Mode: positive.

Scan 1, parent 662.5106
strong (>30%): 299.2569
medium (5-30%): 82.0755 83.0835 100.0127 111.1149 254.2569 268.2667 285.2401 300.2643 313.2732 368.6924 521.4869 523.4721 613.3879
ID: Tentative composition C36H73NO7P+. Likely class: Glycerophospholipids. tR 495 s.
Peaks: 285.2401 C17H33O3+; 299.2569 C18H35O3+; 313.2732 C19H37O3+; 523.4721 C33H63O4+

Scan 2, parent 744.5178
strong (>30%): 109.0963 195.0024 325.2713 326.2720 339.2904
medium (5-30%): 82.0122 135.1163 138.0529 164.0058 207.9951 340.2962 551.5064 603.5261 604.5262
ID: A weak lead: PS O-34:3, C40H74NO9P, [M+H]+. tR 498 s.
Peaks: 135.1163 C10H15+; 325.2713 C20H37O3+; 604.5262 C38H70NO4+

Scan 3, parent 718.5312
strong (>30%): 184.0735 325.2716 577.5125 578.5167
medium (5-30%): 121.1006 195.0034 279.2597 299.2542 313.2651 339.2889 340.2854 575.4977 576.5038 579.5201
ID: Tentative composition C39H77NO8P+. A better scan would help confirm this. tR 524 s.
Peaks: 121.1006 C9H13+; 195.0034 C5H8O6P+; 325.2716 C20H37O3+; 339.2889 C21H39O3+; 340.2854 C20H38NO3+

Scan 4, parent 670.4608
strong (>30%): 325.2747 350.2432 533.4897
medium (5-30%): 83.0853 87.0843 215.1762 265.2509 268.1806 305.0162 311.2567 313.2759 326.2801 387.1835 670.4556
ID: By mass alone: 83.0853 C6H11+. tR 533 s.

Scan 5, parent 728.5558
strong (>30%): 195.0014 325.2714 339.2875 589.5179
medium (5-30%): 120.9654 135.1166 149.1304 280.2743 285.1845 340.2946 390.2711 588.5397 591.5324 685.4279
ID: Tentative composition C41H79NO7P+. Likely class: Glycerophospholipids. tR 557 s.
Peaks: 135.1166 C10H15+; 285.1845 C19H25O2+; 325.2714 C20H37O3+; 339.2875 C21H39O3+; 589.5179 C38H69O4+; 591.5324 C38H71O4+

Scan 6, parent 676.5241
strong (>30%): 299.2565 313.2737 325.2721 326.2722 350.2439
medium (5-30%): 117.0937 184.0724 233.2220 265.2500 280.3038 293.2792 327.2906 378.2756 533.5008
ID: Candidate ion formulas, none certain: C39H70N3O6+ (score 0.14, explains 88%). tR 617 s.

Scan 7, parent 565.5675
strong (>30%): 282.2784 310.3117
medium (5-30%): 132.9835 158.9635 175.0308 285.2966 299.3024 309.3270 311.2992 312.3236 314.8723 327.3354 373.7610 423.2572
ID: Tentative composition C36H73N2O2+. tR 682 s.

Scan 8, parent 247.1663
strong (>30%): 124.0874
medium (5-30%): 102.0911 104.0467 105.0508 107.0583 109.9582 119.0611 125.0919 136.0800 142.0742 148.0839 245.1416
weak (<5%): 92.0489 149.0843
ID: Tentative composition C12H19N6+. tR 793 s.
Peaks: 92.0489 C6H6N+; 119.0611 C7H7N2+; 124.0874 C6H10N3+

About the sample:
MS platform: maXis
Sample metadata: run type: blank
Dataset: CF Strains Todd Hewitt Agar
Keywords: Cystic fibrosis, bacterial isolates
Accession: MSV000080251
